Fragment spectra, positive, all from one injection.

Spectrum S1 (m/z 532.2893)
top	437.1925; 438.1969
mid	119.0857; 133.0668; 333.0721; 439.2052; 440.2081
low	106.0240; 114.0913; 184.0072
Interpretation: Small ions: 119.0857 C9H11+. It comes off at 6.2 min.

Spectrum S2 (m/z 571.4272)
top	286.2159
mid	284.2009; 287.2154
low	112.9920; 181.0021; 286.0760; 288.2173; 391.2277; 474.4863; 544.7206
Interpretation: Best ion formula, uncertain: C38H55N2O2+. It comes off at 6.6 min.
Peak formulas, by exact mass: m/z 286.2159 C19H28NO+ | m/z 284.2009 C19H26NO+

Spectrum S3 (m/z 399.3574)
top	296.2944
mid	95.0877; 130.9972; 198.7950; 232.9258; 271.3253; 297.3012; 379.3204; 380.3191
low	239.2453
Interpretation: Likely formula C23H46N2O3 ([M+H]+, ion C23H47N2O3+). Likely class: Carboxylic acids and derivatives. It comes off at 6.7 min.
Peak formulas, by exact mass: m/z 296.2944 C19H38NO+
Structure candidates for C23H46N2O3 [M+H]+, most likely first: pendecamaine, CCCCCCCCCCCCCCCC(=O)NCCC[N+](C)(C)CC(=O)[O-] (49%) | something else (51%)

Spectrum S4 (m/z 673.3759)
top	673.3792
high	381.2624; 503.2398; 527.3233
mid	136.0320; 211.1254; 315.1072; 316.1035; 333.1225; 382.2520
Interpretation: Likely formula C32H58O13 ([M+Na]+, ion C32H58NaO13+). It comes off at 6.9 min.

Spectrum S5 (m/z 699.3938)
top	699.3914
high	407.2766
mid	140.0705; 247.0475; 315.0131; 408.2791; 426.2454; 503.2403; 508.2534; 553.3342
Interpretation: Ion formula C34H60NaO13+; adduct and structure open. This scan alone may not settle the call. It comes off at 7.3 min.

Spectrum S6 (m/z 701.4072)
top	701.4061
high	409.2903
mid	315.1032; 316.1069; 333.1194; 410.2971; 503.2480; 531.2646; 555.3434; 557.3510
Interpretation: Best ion formula, uncertain: C34H62NaO13+. It comes off at 7.6 min.
Peak formulas, by exact mass: m/z 701.4061 C34H62NaO13+ (precursor) | m/z 557.3510 C26H53O12+ | m/z 333.1194 C14H21O9+
Structure candidates for C34H62O13 [M+Na]+, most likely first: CCCCCCCCCC(CC(=O)O)OC(=O)CC(CCCCCCC)OC1OC(C)C(O)C(O)C1OC1OC(C)C(O)C(O)C1O (4%) | CCCCCCCC(C)(CC(=O)O)OC(=O)CC(C)(CCCCCCC)OC1OC(C)C(O)C(O)C1OC1OC(C)C(O)C(O)C1O (4%) | CCCCCCCCCC(CC(=O)O)OC(=O)CC(CCCCCCC)OC1OC(C)C(O)C(OC2OC(C)C(O)C(O)C2O)C1O (4%) | CCCCCCCCC(CC(=O)O)OC(=O)CC(CCCCCCCC)OC1OC(C)C(O)C(O)C1OC1OC(C)C(O)C(O)C1O (3%) | something else (85%)

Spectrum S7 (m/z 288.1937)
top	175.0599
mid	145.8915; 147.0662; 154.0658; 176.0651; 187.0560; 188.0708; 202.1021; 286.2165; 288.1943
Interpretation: Best ion formula, uncertain: C18H26NO2+. This scan alone may not settle the call. Some main peaks are unassigned, so the spectrum may be mixed. It comes off at 7.6 min.

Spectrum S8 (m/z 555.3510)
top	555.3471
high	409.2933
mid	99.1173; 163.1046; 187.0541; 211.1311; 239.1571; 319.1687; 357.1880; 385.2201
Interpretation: Best ion formula, uncertain: C28H52NaO9+. It comes off at 8.1 min.

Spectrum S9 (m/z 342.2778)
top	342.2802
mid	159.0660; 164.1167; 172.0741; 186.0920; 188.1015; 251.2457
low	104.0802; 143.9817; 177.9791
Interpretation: Tentative formulas, best first: C23H36NO+ (score 0.21, explains 30%). Small ions: 104.0802 C3H10N3O+. It comes off at 8.2 min.

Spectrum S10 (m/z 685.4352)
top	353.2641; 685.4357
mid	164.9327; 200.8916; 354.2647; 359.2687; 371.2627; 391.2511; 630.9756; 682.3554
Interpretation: Ion formula C42H63NaO4P+; adduct and structure open. This ion alone may not settle the call. It comes off at 8.4 min.

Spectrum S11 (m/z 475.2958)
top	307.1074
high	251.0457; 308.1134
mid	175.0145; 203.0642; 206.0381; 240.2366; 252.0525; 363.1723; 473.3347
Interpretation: Best ion formula, uncertain: C28H44O4P+. This scan alone may not settle the call. It comes off at 8.5 min.

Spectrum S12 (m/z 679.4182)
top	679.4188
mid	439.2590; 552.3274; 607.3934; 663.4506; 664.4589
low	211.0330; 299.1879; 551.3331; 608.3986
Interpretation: Best ion formula, uncertain: C39H60NaO8+. This ion alone may not settle the call. It comes off at 8.5 min.

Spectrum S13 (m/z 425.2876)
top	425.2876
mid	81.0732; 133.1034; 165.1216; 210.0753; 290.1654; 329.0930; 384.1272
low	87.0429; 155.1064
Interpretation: Best ion formula, uncertain: C22H42NaO6+. This scan alone may not settle the call. It comes off at 8.6 min.

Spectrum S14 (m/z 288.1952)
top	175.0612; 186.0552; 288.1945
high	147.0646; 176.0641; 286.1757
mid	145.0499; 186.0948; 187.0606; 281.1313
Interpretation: Best ion formula, uncertain: C18H26NO2+. Some main peaks are unassigned, so the spectrum may be mixed. It comes off at 8.6 min.

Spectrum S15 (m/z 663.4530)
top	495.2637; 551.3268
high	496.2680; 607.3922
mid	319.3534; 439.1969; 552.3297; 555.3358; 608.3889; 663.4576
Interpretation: Tentatively Tris(2,4-di-tert-butylphenyl)phosphate, CC(C)(C)c1ccc(OP(=O)(Oc2ccc(C(C)(C)C)cc2C(C)(C)C)Oc2ccc(C(C)(C)C)cc2C(C)(C)C)c(C(C)(C)C)c1 (C42H63O4P, [M+H]+). Likely class: Organic phosphoric acids and derivatives. It comes off at 8.7 min.
Peak formulas, by exact mass: m/z 663.4576 C42H64O4P+ (precursor) | m/z 607.3922 C38H56O4P+ (loss of C4H8) | m/z 551.3268 C34H48O4P+ | m/z 495.2637 C30H40O4P+
Structure candidates for C42H63O4P [M+H]+, most likely first: Tris(2,4-di-tert-butylphenyl)phosphate, CC(C)(C)c1ccc(OP(=O)(Oc2ccc(C(C)(C)C)cc2C(C)(C)C)Oc2ccc(C(C)(C)C)cc2C(C)(C)C)c(C(C)(C)C)c1 (52%) | tris(2,6-ditert-butylphenyl) phosphate, CC(C)(C)c1cccc(C(C)(C)C)c1OP(=O)(Oc1c(C(C)(C)C)cccc1C(C)(C)C)Oc1c(C(C)(C)C)cccc1C(C)(C)C (6%) | tris(2,5-ditert-butylphenyl) phosphate, CC(C)(C)c1ccc(C(C)(C)C)c(OP(=O)(Oc2cc(C(C)(C)C)ccc2C(C)(C)C)Oc2cc(C(C)(C)C)ccc2C(C)(C)C)c1 (4%) | tris(2,3-ditert-butylphenyl) phosphate, CC(C)(C)c1cccc(OP(=O)(Oc2cccc(C(C)(C)C)c2C(C)(C)C)Oc2cccc(C(C)(C)C)c2C(C)(C)C)c1C(C)(C)C (3%) | something else (35%)

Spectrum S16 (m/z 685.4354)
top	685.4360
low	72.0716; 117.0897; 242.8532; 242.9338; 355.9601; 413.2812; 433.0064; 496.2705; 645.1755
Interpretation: Ion formula C42H63NaO4P+; adduct and structure open. This ion alone may not settle the call. It comes off at 8.8 min.

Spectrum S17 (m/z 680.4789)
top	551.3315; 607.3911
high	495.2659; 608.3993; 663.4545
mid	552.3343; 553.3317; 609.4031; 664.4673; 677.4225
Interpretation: Best ion formula, uncertain: C42H67NO4P+. This scan alone may not settle the call. It comes off at 9.0 min.

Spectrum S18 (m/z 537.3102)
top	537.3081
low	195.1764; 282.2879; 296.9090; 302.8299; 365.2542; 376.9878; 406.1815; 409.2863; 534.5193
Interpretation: Best ion formula, uncertain: C31H47NaO4P+. This ion alone may not settle the call. It comes off at 9.6 min.

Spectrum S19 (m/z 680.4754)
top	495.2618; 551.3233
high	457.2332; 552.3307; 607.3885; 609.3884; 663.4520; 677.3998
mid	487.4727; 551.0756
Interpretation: Best ion formula, uncertain: C42H67NO4P+. This scan alone may not settle the call. It comes off at 9.6 min.

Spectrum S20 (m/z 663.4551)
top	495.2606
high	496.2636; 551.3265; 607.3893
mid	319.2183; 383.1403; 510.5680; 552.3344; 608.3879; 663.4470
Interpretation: [M+H]+ of C42H63O4P; a weak lead is Tris(2,4-di-tert-butylphenyl)phosphate, CC(C)(C)c1ccc(OP(=O)(Oc2ccc(C(C)(C)C)cc2C(C)(C)C)Oc2ccc(C(C)(C)C)cc2C(C)(C)C)c(C(C)(C)C)c1 or something close to it. It comes off at 9.7 min.

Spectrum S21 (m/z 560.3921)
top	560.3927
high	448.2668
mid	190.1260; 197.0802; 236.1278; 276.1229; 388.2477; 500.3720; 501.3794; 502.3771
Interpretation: Likely formula C31H55NO6 ([M+Na]+, ion C31H55NNaO6+). This scan alone may not settle the call. It comes off at 9.7 min.
Peak formulas, by exact mass: m/z 560.3927 C31H55NNaO6+ (precursor) | m/z 448.2668 C23H39NNaO6+ | m/z 388.2477 C21H35NNaO4+ | m/z 276.1229 C15H18NO4+ | m/z 236.1278 C13H18NO3+ | m/z 197.0802 C10H13O4+

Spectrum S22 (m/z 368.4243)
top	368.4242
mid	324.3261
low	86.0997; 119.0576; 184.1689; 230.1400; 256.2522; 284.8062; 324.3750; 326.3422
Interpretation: Best ion formula, uncertain: C25H54N+. This scan alone may not settle the call. It comes off at 9.8 min.

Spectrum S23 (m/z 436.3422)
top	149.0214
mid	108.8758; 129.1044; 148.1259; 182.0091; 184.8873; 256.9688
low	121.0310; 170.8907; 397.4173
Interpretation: Best ion formula, uncertain: C26H46NO4+. Some main peaks are unassigned, so the spectrum may be mixed. It comes off at 9.8 min.

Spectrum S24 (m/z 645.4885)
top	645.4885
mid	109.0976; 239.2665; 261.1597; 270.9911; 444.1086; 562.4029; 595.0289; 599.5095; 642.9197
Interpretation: Best ion formula, uncertain: C34H70NaO9+. This ion alone may not settle the call. Some main peaks are unassigned, so the spectrum may be mixed. It comes off at 10.0 min.

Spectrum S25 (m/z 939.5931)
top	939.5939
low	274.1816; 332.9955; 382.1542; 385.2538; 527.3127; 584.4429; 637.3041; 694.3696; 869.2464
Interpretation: Best ion formula, uncertain: C56H84NaO10+. This ion alone may not settle the call. It comes off at 10.1 min.

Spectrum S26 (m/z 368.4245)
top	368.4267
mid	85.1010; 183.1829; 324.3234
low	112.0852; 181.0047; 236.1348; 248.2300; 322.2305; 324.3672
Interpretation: Best ion formula, uncertain: C25H54N+. This scan alone may not settle the call. It comes off at 10.3 min.

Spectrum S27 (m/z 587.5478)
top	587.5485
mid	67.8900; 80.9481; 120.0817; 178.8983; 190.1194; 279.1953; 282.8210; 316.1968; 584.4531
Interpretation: Best ion formula, uncertain: C36H72N2NaO2+. This ion alone may not settle the call. Some main peaks are unassigned, so the spectrum may be mixed. It comes off at 10.3 min.

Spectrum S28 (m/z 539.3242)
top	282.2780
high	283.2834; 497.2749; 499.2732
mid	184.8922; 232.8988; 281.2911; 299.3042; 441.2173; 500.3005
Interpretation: Ion formula C31H49NaO4P+; adduct and structure open. This ion alone may not settle the call. Some main peaks are unassigned, so the spectrum may be mixed. It comes off at 10.4 min.

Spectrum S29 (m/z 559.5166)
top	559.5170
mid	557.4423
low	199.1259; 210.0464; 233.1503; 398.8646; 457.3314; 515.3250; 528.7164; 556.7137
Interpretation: Best ion formula, uncertain: C34H68N2NaO2+. This ion alone may not settle the call. It comes off at 10.5 min.

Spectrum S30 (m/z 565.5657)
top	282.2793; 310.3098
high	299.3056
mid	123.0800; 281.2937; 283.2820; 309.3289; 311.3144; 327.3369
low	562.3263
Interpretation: [M+H]+ of C36H72N2O2; a weak lead is N-[2-(hexadecanoylamino)ethyl]octadecanamide, CCCCCCCCCCCCCCCCCC(=O)NCCNC(=O)CCCCCCCCCCCCCCC or something close to it. It comes off at 10.5 min.
Peak formulas, by exact mass: m/z 327.3369 C20H43N2O+ | m/z 310.3098 C20H40NO+ | m/z 299.3056 C18H39N2O+ | m/z 282.2793 C18H36NO+ | m/z 281.2937 C18H37N2+ | m/z 123.0800 C8H11O+
Structure candidates for C36H72N2O2 [M+H]+, most likely first: N-[2-(hexadecanoylamino)ethyl]octadecanamide, CCCCCCCCCCCCCCCCCC(=O)NCCNC(=O)CCCCCCCCCCCCCCC (70%) | something else (30%)

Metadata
Source: Staphylococcus aureus
Instrument: maXis
Preparation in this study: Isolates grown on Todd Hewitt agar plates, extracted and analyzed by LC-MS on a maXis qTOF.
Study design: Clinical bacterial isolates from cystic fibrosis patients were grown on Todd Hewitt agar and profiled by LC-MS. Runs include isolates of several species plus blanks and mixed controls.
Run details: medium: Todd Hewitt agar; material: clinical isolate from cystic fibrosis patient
Title: CF Strains Todd Hewitt Agar
